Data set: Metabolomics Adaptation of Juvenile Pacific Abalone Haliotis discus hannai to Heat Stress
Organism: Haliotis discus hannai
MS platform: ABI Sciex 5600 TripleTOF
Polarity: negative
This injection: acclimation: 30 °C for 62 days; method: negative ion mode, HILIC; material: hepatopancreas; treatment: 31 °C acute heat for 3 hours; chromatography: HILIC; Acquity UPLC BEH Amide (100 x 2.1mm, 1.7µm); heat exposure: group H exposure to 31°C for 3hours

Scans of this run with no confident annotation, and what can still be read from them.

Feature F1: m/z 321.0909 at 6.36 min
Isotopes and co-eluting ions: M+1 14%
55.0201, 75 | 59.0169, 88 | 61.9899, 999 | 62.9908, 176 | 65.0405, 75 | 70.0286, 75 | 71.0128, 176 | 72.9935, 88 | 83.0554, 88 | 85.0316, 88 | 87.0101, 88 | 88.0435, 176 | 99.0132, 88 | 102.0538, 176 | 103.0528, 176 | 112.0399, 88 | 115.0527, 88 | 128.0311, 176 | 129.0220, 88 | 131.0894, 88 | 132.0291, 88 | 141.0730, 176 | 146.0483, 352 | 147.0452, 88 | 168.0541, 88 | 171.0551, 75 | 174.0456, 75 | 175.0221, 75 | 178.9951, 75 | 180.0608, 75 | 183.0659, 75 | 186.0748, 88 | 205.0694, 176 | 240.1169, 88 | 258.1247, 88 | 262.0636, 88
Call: Fragments with one fitting formula: 141.0730 C11H9-, 87.0101 C3H3O3-, 85.0316 C4H5O2-, 72.9935 C2HO3-, 71.0128 C3H3O2-, 65.0405 C5H5-, 55.0201 C3H3O-.

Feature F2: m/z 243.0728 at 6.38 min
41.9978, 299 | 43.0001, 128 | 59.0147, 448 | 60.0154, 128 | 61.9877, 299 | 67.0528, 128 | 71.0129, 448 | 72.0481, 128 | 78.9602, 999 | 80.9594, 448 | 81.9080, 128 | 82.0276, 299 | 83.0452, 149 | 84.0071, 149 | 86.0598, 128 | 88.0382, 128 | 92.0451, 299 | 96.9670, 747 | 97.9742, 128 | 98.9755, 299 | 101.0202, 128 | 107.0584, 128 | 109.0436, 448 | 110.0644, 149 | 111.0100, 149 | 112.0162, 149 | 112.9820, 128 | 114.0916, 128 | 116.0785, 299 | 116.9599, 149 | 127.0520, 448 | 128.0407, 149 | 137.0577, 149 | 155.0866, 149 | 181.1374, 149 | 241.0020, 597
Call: Fragments with one fitting formula: 111.0100 C5H3O3-, 71.0129 C3H3O2-, 59.0147 C2H3O2-.

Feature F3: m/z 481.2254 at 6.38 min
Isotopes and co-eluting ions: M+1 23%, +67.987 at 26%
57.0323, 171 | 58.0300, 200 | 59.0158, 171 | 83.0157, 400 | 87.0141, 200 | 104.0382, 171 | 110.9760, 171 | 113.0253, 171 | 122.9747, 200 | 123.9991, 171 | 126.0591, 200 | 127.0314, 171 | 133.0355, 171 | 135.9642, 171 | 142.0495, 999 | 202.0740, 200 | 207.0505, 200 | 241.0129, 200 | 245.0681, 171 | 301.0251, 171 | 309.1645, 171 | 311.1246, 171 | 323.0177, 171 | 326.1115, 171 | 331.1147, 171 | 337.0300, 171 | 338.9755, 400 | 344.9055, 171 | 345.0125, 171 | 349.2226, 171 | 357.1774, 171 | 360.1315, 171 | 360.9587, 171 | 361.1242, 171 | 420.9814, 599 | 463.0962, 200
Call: Fragments with one fitting formula: 83.0157 C4H3O2-, 59.0158 C2H3O2-, 58.0300 C2H4NO-.

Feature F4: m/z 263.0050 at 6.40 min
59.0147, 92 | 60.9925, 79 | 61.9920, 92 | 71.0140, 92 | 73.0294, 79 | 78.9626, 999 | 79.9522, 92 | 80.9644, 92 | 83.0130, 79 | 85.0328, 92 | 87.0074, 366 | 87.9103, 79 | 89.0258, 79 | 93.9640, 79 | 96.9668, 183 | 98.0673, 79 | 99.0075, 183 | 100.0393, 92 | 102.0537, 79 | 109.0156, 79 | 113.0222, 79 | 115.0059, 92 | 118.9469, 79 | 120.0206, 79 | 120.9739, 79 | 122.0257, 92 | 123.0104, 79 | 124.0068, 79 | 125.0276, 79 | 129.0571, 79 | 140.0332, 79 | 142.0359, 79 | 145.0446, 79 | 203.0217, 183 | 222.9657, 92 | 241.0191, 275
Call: Fragments with one fitting formula: 73.0294 C3H5O2-, 71.0140 C3H3O2-, 59.0147 C2H3O2-.

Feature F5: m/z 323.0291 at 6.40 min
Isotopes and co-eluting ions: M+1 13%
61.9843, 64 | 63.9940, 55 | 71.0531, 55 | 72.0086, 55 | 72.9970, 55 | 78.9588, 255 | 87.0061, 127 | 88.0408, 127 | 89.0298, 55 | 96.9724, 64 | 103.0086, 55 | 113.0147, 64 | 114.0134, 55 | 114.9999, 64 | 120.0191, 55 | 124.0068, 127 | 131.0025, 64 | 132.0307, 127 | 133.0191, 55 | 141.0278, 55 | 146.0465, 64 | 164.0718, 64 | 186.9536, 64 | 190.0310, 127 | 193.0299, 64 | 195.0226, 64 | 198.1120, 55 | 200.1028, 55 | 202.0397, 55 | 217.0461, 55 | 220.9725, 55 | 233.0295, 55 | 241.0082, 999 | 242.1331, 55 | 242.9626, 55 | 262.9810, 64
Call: Fragments with one fitting formula: 88.0408 C3H6NO2-, 72.0086 C2H2NO2-.

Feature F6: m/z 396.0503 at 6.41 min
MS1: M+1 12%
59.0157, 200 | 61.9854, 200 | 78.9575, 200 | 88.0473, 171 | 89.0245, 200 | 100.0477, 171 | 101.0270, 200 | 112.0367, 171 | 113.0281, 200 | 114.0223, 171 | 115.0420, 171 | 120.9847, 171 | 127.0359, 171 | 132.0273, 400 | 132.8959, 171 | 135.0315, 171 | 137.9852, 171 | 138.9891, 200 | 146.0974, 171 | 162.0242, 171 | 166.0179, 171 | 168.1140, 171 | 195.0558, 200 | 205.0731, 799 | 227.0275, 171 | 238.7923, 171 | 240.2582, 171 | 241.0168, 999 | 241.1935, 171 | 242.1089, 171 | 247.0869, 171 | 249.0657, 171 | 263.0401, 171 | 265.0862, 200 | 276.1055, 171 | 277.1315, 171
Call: Formula candidates: C16H15FN3O4S2-, score 0.81; C15H14N3O8S-, score 0.15. The first would be C16H16FN3O4S2 as [M-H]-. Under C16H15FN3O4S2-: fragments: 276.1055 C15H15FNO3-, 265.0862 C13H14FN2OS-, 162.0242 C5H8NO3S-, 146.0974 C10H12N-, 115.0420 C5H7O3-, 114.0223 CH5FNO4-, 89.0245 C3H5O3-, 59.0157 C2H3O2-.

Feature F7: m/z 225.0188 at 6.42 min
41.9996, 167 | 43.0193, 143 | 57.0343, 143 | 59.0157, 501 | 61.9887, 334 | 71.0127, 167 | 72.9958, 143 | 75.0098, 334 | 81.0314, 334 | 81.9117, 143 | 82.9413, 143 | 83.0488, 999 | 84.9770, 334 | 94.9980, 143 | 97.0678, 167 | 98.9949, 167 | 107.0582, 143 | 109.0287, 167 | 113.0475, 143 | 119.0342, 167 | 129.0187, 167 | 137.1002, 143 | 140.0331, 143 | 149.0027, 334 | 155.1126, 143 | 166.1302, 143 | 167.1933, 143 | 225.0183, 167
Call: Fragments with one fitting formula: 75.0098 C2H3O3-, 59.0157 C2H3O2-, 57.0343 C3H5O-, 43.0193 C2H3O-.

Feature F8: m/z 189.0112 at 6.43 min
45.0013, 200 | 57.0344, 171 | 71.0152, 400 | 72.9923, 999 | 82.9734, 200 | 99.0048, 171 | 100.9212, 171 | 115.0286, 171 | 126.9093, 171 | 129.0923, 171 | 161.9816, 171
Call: Unknown.

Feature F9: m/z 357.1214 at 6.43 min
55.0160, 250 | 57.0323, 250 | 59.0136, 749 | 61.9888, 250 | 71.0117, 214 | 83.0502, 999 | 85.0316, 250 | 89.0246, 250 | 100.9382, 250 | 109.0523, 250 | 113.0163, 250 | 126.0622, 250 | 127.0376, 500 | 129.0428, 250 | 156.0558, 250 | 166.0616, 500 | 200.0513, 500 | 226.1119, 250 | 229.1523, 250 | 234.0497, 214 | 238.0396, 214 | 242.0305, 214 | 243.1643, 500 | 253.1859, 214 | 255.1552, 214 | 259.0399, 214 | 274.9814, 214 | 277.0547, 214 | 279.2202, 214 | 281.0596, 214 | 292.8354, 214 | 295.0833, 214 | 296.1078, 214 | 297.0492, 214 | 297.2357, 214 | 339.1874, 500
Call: Fragments with one fitting formula: 89.0246 C3H5O3-, 85.0316 C4H5O2-, 59.0136 C2H3O2-. Commonly read as 89.0246 (lactate), though other structures fit.

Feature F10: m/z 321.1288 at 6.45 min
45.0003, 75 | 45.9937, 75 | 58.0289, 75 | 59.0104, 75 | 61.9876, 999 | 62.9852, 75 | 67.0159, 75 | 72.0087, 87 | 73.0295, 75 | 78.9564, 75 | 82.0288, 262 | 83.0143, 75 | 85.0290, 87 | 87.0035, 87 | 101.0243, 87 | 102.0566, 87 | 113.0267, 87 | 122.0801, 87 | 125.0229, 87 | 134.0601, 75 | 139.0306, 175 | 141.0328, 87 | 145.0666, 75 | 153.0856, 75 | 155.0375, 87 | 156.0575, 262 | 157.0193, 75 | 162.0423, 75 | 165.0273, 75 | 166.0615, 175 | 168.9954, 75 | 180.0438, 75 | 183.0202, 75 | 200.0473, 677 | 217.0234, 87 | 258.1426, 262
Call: Fragments with one fitting formula: 113.0267 C5H5O3-, 102.0566 C4H8NO2-, 73.0295 C3H5O2-, 72.0087 C2H2NO2-, 58.0289 C2H4NO-.

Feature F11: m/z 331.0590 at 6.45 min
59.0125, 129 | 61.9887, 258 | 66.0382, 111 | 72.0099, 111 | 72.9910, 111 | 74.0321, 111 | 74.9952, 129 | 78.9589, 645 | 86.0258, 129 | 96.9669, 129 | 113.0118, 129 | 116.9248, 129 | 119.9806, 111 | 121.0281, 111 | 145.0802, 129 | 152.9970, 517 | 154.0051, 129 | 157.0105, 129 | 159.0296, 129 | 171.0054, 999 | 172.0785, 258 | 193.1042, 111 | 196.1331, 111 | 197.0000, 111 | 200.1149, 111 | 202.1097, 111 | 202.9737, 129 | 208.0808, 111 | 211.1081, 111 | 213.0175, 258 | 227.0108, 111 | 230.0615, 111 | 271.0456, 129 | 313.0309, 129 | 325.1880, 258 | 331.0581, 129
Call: Fragments with one fitting formula: 86.0258 C3H4NO2-, 72.0099 C2H2NO2-.

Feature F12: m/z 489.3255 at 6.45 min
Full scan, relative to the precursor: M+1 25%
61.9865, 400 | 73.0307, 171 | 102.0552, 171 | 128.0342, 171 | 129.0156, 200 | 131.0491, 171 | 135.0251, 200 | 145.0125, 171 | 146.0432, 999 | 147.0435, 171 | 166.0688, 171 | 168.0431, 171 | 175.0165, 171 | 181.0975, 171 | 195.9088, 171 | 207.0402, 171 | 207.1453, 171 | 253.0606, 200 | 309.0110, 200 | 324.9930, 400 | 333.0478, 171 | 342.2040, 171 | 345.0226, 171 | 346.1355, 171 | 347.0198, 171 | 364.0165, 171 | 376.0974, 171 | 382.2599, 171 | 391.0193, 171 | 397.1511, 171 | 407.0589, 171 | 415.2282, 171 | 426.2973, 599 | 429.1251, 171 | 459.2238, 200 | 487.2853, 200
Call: Fragments with one fitting formula: 73.0307 C3H5O2-.

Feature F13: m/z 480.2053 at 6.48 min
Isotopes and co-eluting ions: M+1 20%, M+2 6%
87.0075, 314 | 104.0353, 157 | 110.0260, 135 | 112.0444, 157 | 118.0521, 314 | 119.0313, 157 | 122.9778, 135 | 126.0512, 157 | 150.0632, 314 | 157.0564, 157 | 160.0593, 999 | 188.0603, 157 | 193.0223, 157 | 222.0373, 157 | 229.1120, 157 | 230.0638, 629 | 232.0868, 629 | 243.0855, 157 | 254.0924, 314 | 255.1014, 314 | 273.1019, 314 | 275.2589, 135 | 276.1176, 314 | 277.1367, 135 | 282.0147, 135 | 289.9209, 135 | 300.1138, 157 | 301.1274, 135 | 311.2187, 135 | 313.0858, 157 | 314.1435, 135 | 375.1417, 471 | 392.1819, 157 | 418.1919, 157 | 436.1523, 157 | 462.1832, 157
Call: Fragments with one fitting formula: 118.0521 C4H8NO3-, 110.0260 C5H4NO2-, 104.0353 C3H6NO3-.

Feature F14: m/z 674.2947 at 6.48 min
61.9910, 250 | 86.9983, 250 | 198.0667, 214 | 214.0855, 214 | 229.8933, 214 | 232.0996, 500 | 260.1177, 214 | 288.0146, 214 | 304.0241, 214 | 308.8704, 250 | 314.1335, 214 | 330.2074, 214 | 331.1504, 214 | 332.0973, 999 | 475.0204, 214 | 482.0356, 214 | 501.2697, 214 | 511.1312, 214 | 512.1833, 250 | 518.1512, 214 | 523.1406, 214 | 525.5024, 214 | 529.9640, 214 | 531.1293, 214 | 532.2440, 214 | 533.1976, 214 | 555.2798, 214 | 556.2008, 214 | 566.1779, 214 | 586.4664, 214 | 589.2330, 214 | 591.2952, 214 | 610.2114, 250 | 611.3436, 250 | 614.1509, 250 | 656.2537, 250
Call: Formula candidates: C38H44NO10-, score 0.15.

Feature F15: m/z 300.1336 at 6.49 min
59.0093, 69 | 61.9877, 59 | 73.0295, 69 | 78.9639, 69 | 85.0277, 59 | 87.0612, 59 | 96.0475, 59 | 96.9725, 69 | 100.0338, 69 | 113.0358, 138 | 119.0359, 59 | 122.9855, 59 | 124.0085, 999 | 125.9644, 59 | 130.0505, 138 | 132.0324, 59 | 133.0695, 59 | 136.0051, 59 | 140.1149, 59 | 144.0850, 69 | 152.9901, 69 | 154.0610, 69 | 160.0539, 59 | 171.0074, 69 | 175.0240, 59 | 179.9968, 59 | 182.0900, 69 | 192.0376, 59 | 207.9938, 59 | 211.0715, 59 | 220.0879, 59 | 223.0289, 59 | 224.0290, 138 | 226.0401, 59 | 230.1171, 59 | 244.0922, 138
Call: Fragments with one fitting formula: 96.0475 C5H6NO-, 73.0295 C3H5O2-.

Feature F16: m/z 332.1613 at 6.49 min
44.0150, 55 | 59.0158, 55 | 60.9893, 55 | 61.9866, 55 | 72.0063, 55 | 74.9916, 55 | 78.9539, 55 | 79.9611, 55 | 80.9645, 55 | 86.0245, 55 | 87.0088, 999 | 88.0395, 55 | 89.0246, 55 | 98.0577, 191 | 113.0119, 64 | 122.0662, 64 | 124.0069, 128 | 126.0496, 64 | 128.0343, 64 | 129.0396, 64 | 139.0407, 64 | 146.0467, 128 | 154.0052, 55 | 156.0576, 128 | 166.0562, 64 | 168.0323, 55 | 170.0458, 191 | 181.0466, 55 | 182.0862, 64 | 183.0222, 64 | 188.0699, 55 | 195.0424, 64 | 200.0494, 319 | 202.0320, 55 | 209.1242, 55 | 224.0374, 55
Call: Fragments with one fitting formula: 89.0246 C3H5O3-, 88.0395 C3H6NO2-, 87.0088 C3H3O3-, 86.0245 C3H4NO2-, 59.0158 C2H3O2-.
